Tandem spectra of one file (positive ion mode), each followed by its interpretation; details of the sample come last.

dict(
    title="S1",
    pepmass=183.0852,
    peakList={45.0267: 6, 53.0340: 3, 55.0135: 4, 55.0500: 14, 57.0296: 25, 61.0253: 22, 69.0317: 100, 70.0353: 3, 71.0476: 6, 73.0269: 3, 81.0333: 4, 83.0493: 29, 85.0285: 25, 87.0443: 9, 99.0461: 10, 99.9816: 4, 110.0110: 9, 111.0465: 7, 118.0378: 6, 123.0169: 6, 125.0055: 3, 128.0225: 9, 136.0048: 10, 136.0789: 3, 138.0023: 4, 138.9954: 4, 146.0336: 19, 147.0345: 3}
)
Composition C6H15O6+; not identified further. A better scan would help confirm this. Some main peaks are unassigned, so the spectrum may be mixed. RT 0.8 min.

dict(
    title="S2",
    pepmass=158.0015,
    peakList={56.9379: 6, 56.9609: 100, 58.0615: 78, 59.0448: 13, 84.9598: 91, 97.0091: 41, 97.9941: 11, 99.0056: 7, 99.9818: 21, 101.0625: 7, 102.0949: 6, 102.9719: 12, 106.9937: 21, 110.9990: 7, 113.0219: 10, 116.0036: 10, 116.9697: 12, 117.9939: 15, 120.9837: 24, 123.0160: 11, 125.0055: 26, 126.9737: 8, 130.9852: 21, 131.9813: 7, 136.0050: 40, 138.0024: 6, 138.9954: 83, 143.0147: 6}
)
Reads as calcium adduct ion (CaC6H7ONa+). A better scan would help confirm this. RT 1.0 min.

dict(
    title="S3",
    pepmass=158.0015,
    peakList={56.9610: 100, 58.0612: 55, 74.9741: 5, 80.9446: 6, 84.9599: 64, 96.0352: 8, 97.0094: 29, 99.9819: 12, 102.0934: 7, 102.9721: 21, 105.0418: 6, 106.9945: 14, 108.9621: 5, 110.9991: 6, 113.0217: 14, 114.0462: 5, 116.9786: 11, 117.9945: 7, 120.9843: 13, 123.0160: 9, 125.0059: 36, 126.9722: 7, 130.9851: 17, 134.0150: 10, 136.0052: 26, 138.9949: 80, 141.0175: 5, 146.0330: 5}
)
Reads as calcium adduct ion (CaC6H7ONa+). A better scan would help confirm this. RT 1.0 min.

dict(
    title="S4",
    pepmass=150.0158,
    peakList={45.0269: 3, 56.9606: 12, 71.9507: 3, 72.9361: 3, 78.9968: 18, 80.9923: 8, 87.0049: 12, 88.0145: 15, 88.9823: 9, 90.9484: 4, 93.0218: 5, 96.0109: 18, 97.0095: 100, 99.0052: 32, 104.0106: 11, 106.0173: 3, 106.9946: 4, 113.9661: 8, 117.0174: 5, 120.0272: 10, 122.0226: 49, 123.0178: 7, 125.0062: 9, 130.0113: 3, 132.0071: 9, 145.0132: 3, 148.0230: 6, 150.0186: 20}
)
Mass differences fit CO to 122.0226, CH2O2 to 104.0106. No confident formula. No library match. RT 1.9 min.

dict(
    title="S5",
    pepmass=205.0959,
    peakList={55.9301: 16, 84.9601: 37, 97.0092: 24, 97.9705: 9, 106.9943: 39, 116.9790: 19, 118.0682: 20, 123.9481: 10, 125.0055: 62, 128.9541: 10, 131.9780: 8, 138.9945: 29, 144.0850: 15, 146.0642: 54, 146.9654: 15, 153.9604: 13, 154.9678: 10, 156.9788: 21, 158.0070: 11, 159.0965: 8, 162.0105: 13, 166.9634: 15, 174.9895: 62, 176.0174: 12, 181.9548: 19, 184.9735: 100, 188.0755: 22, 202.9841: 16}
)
Composition C11H13N2O2+; not identified further. A better scan would help confirm this. Some main peaks are unassigned, so the spectrum may be mixed. RT 2.0 min.

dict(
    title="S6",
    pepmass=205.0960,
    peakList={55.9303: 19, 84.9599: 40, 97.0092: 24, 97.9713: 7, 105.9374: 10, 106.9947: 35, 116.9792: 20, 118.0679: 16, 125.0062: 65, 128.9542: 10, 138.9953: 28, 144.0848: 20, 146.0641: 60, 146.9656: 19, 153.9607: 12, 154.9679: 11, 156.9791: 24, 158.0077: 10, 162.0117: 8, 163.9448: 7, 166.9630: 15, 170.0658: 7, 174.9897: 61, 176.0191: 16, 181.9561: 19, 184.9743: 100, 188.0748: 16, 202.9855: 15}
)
Composition C11H13N2O2+; not identified further. A better scan would help confirm this. Some main peaks are unassigned, so the spectrum may be mixed. RT 2.1 min.

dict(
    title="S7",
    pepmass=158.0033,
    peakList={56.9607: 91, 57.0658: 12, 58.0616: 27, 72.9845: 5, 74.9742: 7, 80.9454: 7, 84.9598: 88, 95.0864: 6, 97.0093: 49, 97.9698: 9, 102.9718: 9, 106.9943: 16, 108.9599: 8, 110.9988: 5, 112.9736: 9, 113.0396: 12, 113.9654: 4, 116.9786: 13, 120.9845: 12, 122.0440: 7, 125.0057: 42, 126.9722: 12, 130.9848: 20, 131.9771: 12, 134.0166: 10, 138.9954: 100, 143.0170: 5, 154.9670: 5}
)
No confident formula. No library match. RT 2.1 min.

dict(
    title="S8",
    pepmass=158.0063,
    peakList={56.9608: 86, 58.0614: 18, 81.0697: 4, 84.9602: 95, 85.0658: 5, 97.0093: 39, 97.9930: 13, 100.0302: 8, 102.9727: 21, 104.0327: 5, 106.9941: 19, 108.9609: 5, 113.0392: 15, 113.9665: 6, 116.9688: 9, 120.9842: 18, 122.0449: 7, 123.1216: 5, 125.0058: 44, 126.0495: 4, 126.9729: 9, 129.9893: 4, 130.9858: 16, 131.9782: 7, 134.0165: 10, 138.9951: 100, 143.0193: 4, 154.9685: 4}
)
No confident formula. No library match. RT 3.3 min.

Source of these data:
Organism: Taonia atomaria
Acquired on: LCMS-qTOF
Study design: Surface metabolites of the brown alga Taonia atomaria were extracted by a brief methanol dip as part of the EMBRC-France EMPREINTES project.
Preparation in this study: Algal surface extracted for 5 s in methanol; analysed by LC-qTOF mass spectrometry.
Sample metadata: extract: methanol, 5 s surface dip; material: algal surface extract
Data set: Taonia atomaria EMPREINTES project
